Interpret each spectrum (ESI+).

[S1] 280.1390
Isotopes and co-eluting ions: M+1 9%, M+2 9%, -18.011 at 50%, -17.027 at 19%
72.0808 17 C4H10N+
135.0679 9
136.0765 15 C8H10NO+
144.1021 10 C7H14NO2+
148.0755 9 C9H10NO+
172.0966 10 C8H14NO3+
184.0966 9 C9H14NO3+ (loss of C2H8O4)
198.1125 27 C10H16NO3+ (loss of CH6O4)
216.1236 68 C10H18NO4+ (loss of CH2O2 + H2O)
221.0180 8
234.1340 17 C10H20NO5+ (loss of CH2O2)
244.1190 62 C11H18NO5+ (loss of 2 H2O)
262.1292 100 C11H20NO6+ (loss of H2O)
267.0006 14
Result: [M+H]+ of C11H21NO7; a weak lead is CC(C)C(NC(C=O)C(O)C(O)C(O)CO)C(=O)O or something close to it. Likely class: Carboxylic acids and derivatives. It comes off at 129 s. Energy setting: 32.
Ranked candidates for C11H21NO7 [M+H]+: CC(C)C(NC(C=O)C(O)C(O)C(O)CO)C(=O)O, p=42%; N-(1-deoxy-fructopyranos-1-yl)-valine betaine, CC(C)C(NCC1(O)OCC(O)C(O)C1O)C(=O)O, p=7%; CC(C)C(N)C(=O)OCC1(O)OC(CO)C(O)C1O, p=5%; none of these, p=46%

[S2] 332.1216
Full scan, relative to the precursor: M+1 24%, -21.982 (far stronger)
70.0290 14 C3H4NO+
72.0809 21 C4H10N+
84.0449 11 C4H6NO+
84.0810 10 C5H10N+
110.0718 12 C5H8N3+
116.0712 8 C5H10NO2+
129.1025 36 C6H13N2O+
130.1061 10
151.0481 16 C5H8N2NaO2+
152.0315 9 C5H7NNaO3+
169.0587 26 C5H10N2NaO3+
226.1173 8
240.1383 7
332.1212 100 C14H19N3NaO5+ (precursor)
Result: [M+Na]+ of C14H19N3O5; a weak lead is tyrosylglutamine, NC(=O)CCC(NC(=O)C(N)Cc1ccc(O)cc1)C(=O)O or something close to it. It comes off at 129 s. Energy setting: 32.
Ranked candidates for C14H19N3O5 [M+Na]+: tyrosylglutamine, NC(=O)CCC(NC(=O)C(N)Cc1ccc(O)cc1)C(=O)O, p=58%; NC(=O)CCC(N)C(=O)OC(=O)C(N)Cc1ccc(O)cc1, p=4%; none of these, p=38%

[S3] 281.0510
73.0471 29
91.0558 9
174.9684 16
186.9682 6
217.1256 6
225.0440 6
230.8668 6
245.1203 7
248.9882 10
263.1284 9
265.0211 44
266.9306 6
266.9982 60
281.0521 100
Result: Reads as siloxane background ion. It comes off at 130 s. Energy setting: 32.

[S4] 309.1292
84.0809 97 C5H10N+
128.0706 29 C6H10NO2+
130.0522 18 C8H6N2+•
130.0864 88 C6H12NO2+
136.0762 19 C8H10NO+
147.0765 14 C5H11N2O3+
196.0612 10 C9H10NO4+
208.0599 16 C10H10NO4+
210.1127 37
213.1246 20
225.0855 21
225.1252 50
273.1470 20
291.1588 100
Result: Ion C11H21N2O8+, likely [M+H]+ of C11H20N2O8; structure open. The spectrum may be mixed. It comes off at 130 s. Energy setting: 32.

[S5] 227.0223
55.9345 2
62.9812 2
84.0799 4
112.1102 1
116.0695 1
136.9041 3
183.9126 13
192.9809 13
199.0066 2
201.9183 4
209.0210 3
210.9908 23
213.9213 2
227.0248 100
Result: Reads as inorganic or metal-containing ion. The spectrum may be mixed. It comes off at 130 s. Energy setting: 32.

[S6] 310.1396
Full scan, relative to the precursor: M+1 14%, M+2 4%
84.0445 8 C4H6NO+
91.0546 4
107.0493 3
119.0493 6 C8H7O+
130.0501 42 C5H8NO3+
136.0759 100 C8H10NO+
147.0455 6
147.0765 78 C5H11N2O3+
181.0969 4 C9H13N2O2+
276.0875 8
293.1131 9 C14H17N2O5+ (loss of NH3)
310.1390 25 C14H20N3O5+ (precursor)
Result: [M+H]+ of C14H19N3O5; probably tyrosylglutamine, NC(=O)CCC(NC(=O)C(N)Cc1ccc(O)cc1)C(=O)O or a near isomer. Likely class: Carboxylic acids and derivatives. It comes off at 131 s. Energy setting: 32.
Ranked candidates for C14H19N3O5 [M+H]+: tyrosylglutamine, NC(=O)CCC(NC(=O)C(N)Cc1ccc(O)cc1)C(=O)O, p=77%; none of these, p=23%

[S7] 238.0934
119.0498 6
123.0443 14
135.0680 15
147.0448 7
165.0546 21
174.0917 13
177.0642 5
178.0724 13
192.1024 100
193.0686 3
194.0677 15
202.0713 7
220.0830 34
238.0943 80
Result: Ion formula probably C9H12N5O3+. The spectrum may be mixed. It comes off at 131 s. Energy setting: 32.

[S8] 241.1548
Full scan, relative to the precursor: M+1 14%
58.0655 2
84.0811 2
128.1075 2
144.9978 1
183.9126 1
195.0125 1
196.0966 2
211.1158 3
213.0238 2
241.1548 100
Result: Ion formula probably C12H21N2O3+. It comes off at 131 s. Energy setting: 32.

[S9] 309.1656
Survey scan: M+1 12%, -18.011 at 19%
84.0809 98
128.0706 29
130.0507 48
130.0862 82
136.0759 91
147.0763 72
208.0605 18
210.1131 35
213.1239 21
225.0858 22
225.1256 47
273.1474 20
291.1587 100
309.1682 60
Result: Small ions: 147.0763 C5H11N2O3+, 130.0862 C6H12NO2+, 128.0706 C6H10NO2+, 84.0809 C5H10N+. Possible markers: 84.0809 (lysine or pipecolate immonium). Formula: undetermined. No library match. It comes off at 131 s. Energy setting: 32.

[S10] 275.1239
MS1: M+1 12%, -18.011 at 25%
73.0286 6 C3H5O2+
86.0964 17 C5H12N+
97.0284 6 C5H5O2+
125.0711 100 C6H9N2O+
132.1022 7 C6H14NO2+
140.1070 12 C8H14NO+
143.0815 10 C6H11N2O2+
186.1127 15 C9H16NO3+ (loss of C2H3NO3)
198.1131 9 C10H16NO3+ (loss of CH3NO3)
212.1282 21
230.1388 69
257.1128 15 C11H17N2O5+ (loss of H2O)
258.1342 32
275.1214 27 C11H19N2O6+ (precursor)
Result: Ion C11H19N2O6+, likely [M+H]+ of C11H18N2O6; structure open. This scan alone may not settle the call. It comes off at 131 s. Energy setting: 32.

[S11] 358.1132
70.0288 35 C3H4NO+
72.0810 22 C4H10N+
74.0597 17 C3H8NO+
84.0446 54 C4H6NO+
84.0809 94 C5H10N+
110.0713 100
129.1024 54
165.0537 18
292.0971 21
294.1015 27
322.0927 35 C15H16NO7+ (loss of 2 H2O)
340.1029 71 C15H18NO8+ (loss of H2O)
349.1140 29
358.1134 61 C15H20NO9+ (precursor)
Result: Ion C15H20NO9+, likely [M+H]+ of C15H19NO9; structure open. Likely class: Carboxylic acids and derivatives. This scan alone may not settle the call. The spectrum may be mixed. It comes off at 132 s. Energy setting: 32.
Ranked candidates for C15H19NO9 [M+H]+: O=C(O)C(Cc1ccc(O)cc1)NC(=O)C1OC(O)C(O)C(O)C1O (in silico), p=15%; none of these, p=85%

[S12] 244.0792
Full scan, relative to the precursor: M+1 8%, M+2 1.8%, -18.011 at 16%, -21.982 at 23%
61.0157 1
61.0232 1
72.0805 2 C4H10N+
84.0437 1 C4H6NO+
84.0810 1 C5H10N+
124.0366 1 C4H7NNaO2+
129.1013 1
143.0312 1 C4H8NaO4+
144.1025 1
198.1122 1
221.0671 3
226.0172 1
226.0685 12 C8H13NNaO5+ (loss of H2O)
244.0789 100 C8H15NNaO6+ (precursor)
Result: [M+Na]+ of C8H15NO6; best candidate, uncertain: N-Acetyl-D-Mannosamine, CC(=O)NC(C=O)C(O)C(O)C(O)CO. It comes off at 132 s. Energy setting: 32.
Ranked candidates for C8H15NO6 [M+Na]+: N-Acetyl-D-Mannosamine, CC(=O)NC(C=O)C(O)C(O)C(O)CO, p=66%; N-acetylglucosamine, CC(=O)NC1C(O)OC(CO)C(O)C1O, p=7%; none of these, p=27%

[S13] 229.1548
60.0809 2 C3H10N+
70.0652 6 C4H8N+
74.0601 3 C3H8NO+
84.0444 2 C4H6NO+
86.0969 3 C5H12N+
110.0716 4
124.0752 2 C7H10NO+
142.0866 13 C7H12NO2+ (loss of C4H9NO)
183.1201 3
184.9128 2
192.9798 2
200.9192 2
210.9899 4
229.1552 100 C11H21N2O3+ (precursor)
Result: [M]+ of C11H21N2O3; best candidate, uncertain: Tmap, CC(C(=O)N1CCCC1C(=O)[O-])[N+](C)(C)C. The spectrum may be mixed. It comes off at 133 s. Energy setting: 32.
Ranked candidates for C11H20N2O3 [M]+: Tmap, CC(C(=O)N1CCCC1C(=O)[O-])[N+](C)(C)C, p=66%; none of these, p=34%

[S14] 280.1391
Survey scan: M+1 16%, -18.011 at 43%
72.0812 18 C4H10N+
107.0493 10 C7H7O+
126.0911 10 C7H12NO+
134.0328 100
135.0677 11 C8H9NO+•
136.0755 10 C8H10NO+
169.0472 10
184.0983 10
198.1127 28 C10H16NO3+ (loss of CH6O4)
216.1233 62 C10H18NO4+ (loss of CH2O2 + H2O)
244.1182 62 C11H18NO5+ (loss of 2 H2O)
262.1290 95 C11H20NO6+ (loss of H2O)
265.0201 15
267.0001 13
Result: The ion is C11H22NO7+. It comes off at 133 s. Energy setting: 32.

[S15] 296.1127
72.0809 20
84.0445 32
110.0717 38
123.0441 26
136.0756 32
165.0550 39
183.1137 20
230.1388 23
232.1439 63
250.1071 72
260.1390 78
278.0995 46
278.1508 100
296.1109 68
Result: Mass differences fit CH2O2 to 250.1071. Small ions: 136.0756 C8H10NO+, 123.0441 C7H7O2+, 110.0717 C5H8N3+, 84.0445 C4H6NO+, 72.0809 C4H10N+. Possible markers: 136.0756 (tyrosine immonium), 110.0717 (histidine immonium), 84.0445 (glutamate or glutamine fragment). Formula: undetermined. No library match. The spectrum may be mixed. It comes off at 133 s. Energy setting: 32.

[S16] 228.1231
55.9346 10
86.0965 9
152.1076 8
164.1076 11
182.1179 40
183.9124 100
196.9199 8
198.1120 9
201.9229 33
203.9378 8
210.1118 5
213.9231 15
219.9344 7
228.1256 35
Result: Mass differences fit CH2O2 to 182.1179. Small ions: 164.1076 C10H14NO+, 152.1076 C9H14NO+, 86.0965 C5H12N+. Formula: undetermined. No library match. The spectrum may be mixed. It comes off at 133 s. Energy setting: 32.

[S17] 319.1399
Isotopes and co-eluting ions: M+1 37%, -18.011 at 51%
83.0603 4
84.0447 3
84.0808 5 C5H10N+
110.0714 100 C5H8N3+
136.0760 8 C8H10NO+
138.0657 5 C6H8N3O+
156.0770 17 C6H10N3O2+
218.8689 4
273.1350 6 C14H17N4O2+ (loss of CH2O2)
301.1295 13 C15H17N4O3+ (loss of H2O)
319.1413 26 C15H19N4O4+ (precursor)
Result: [M+H]+ of C15H18N4O4; a weak lead is histidyltyrosine, NC(Cc1cnc[nH]1)C(=O)NC(Cc1ccc(O)cc1)C(=O)O or something close to it. It comes off at 133 s. Energy setting: 32.
Ranked candidates for C15H18N4O4 [M+H]+: histidyltyrosine, NC(Cc1cnc[nH]1)C(=O)NC(Cc1ccc(O)cc1)C(=O)O, p=35%; none of these, p=65%

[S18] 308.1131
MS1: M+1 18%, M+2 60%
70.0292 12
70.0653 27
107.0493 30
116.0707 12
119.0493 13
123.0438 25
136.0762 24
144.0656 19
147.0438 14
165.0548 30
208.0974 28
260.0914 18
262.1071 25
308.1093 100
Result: Mass differences fit CH2O2 to 262.1071. Formula candidates: C15H18NO6+ 0.88. The first would be C15H17NO6 as [M+H]+. If C15H18NO6+: assigned ions: 262.1071 C14H16NO4+, 260.0914 C14H14NO4+, 208.0974 C11H14NO3+, 165.0548 C9H9O3+, 147.0438 C9H7O2+, 144.0656 C6H10NO3+, 136.0762 C8H10NO+, 123.0438 C7H7O2+, 119.0493 C8H7O+, 116.0707 C5H10NO2+, 107.0493 C7H7O+, 70.0653 C4H8N+, 70.0292 C3H4NO+. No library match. It comes off at 133 s. Energy setting: 32.

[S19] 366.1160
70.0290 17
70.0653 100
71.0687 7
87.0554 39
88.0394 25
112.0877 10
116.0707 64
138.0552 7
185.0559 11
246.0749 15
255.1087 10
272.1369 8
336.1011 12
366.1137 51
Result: Small ions: 138.0552 C7H8NO2+, 116.0707 C5H10NO2+, 88.0394 C3H6NO2+, 87.0554 C3H7N2O+, 70.0653 C4H8N+, 70.0290 C3H4NO+. Possible markers: 70.0653 (proline immonium). Formula: undetermined. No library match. The spectrum may be mixed. It comes off at 133 s. Energy setting: 32.

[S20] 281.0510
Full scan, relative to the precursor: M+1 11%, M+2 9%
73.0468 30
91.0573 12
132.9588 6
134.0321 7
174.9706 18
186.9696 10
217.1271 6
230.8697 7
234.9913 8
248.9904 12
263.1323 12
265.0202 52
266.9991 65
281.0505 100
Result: Reads as siloxane background ion. It comes off at 134 s. Energy setting: 32.

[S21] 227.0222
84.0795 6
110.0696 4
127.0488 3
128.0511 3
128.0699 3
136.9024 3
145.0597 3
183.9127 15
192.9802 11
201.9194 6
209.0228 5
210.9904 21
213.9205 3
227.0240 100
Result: Reads as inorganic or metal-containing ion. This scan alone may not settle the call. It comes off at 134 s. Energy setting: 32.

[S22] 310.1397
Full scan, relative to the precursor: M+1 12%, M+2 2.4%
84.0446 9 C4H6NO+
101.0714 3
119.0492 7 C8H7O+
130.0501 45 C5H8NO3+
136.0758 100 C8H10NO+
147.0455 7
147.0765 82 C5H11N2O3+
181.0973 6 C9H13N2O2+
276.0860 9
293.1126 8 C14H17N2O5+ (loss of NH3)
310.1386 25 C14H20N3O5+ (precursor)
Result: [M+H]+ of C14H19N3O5; probably tyrosylglutamine, NC(=O)CCC(NC(=O)C(N)Cc1ccc(O)cc1)C(=O)O or a near isomer. Likely class: Carboxylic acids and derivatives. It comes off at 135 s. Energy setting: 32.
Ranked candidates for C14H19N3O5 [M+H]+: tyrosylglutamine, NC(=O)CCC(NC(=O)C(N)Cc1ccc(O)cc1)C(=O)O, p=77%; none of these, p=23%

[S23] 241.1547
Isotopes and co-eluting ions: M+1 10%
58.0655 1 C3H8N+
84.0809 1 C5H10N+
128.1069 2 C7H14NO+
183.9124 1
196.0967 3 C10H14NO3+ (loss of C2H7N)
211.1159 1
241.1550 100 C12H21N2O3+ (precursor)
Result: Ion formula probably C12H21N2O3+. It comes off at 135 s. Energy setting: 32.

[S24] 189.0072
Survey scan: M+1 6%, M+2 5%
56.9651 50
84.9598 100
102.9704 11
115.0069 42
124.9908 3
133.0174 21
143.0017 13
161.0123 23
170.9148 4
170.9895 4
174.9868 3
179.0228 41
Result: Likely calcium adduct ion: CaC5H9O5+. It comes off at 135 s. Energy setting: 32.

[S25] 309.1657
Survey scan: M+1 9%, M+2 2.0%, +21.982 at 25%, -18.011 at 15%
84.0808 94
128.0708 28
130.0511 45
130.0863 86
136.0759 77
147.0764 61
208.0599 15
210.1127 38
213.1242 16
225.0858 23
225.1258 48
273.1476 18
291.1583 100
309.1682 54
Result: Small ions: 147.0764 C5H11N2O3+, 130.0863 C6H12NO2+, 128.0708 C6H10NO2+, 84.0808 C5H10N+. Possible markers: 84.0808 (lysine or pipecolate immonium). Formula: undetermined. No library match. It comes off at 136 s. Energy setting: 32.

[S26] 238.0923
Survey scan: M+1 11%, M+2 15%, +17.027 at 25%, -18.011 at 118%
97.0285 17 C5H5O2+
101.0231 13 C4H5O3+
118.0495 14 C4H8NO3+
130.0505 25 C5H8NO3+
142.0500 52 C6H8NO3+ (loss of C2H8O4)
154.0508 26 C7H8NO3+ (loss of CH8O4)
165.0553 15
166.0728 20
174.0780 14
184.0602 12 C8H10NO4+ (loss of 3 H2O)
192.1029 68
202.0714 78 C8H12NO5+ (loss of 2 H2O)
220.0814 100 C8H14NO6+ (loss of H2O)
224.0644 24
Result: Ion C8H16NO7+, likely [M+H]+ of C8H15NO7; structure open. It comes off at 136 s. Energy setting: 32.

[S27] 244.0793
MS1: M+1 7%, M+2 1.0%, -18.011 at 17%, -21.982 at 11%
61.0156 1
61.0224 1
124.0369 1 C4H7NNaO2+
129.1015 1
143.0323 1 C4H8NaO4+
198.1098 1
221.0686 1
226.0684 10 C8H13NNaO5+ (loss of H2O)
244.0790 100 C8H15NNaO6+ (precursor)
Result: [M+Na]+ of C8H15NO6; best candidate, uncertain: N-Acetyl-D-Mannosamine, CC(=O)NC(C=O)C(O)C(O)C(O)CO. Likely class: Organooxygen compounds. It comes off at 136 s. Energy setting: 32.
Ranked candidates for C8H15NO6 [M+Na]+: N-Acetyl-D-Mannosamine, CC(=O)NC(C=O)C(O)C(O)C(O)CO, p=68%; N-acetylglucosamine, CC(=O)NC1C(O)OC(CO)C(O)C1O, p=7%; none of these, p=25%

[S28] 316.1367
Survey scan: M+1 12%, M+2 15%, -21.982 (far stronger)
84.0448 4 C4H6NO+
84.0808 8 C5H10N+
110.0718 6
113.0208 4
120.0810 15 C8H10N+
129.1022 8
143.0316 25 C4H8NaO4+
164.1048 3
196.0945 99 C8H15NNaO3+
220.0946 3
226.1055 7 C9H17NNaO4+ (loss of C3H6O3)
298.1258 10 C12H21NNaO6+ (loss of H2O)
316.1368 100 C12H23NNaO7+ (precursor)
Result: Ion C12H23NNaO7+, likely [M+Na]+ of C12H23NO7; structure open. This scan alone may not settle the call. It comes off at 137 s. Energy setting: 32.

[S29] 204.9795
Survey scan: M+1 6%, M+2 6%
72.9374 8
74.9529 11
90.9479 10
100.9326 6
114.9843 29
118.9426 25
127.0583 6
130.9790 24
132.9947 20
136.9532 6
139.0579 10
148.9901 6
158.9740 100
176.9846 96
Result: Reads as inorganic or metal-containing ion. It comes off at 137 s. Energy setting: 32.

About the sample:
Source: Homo sapiens
MS platform: Thermo Q Exactive HF-X Orbitrap
Study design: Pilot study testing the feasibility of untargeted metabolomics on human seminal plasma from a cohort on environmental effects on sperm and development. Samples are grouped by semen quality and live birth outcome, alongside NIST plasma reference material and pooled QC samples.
This injection: material: seminal plasma; clinical group: low semen quality; birth outcome: Not-live birth; seminal quality: LSQ
Study: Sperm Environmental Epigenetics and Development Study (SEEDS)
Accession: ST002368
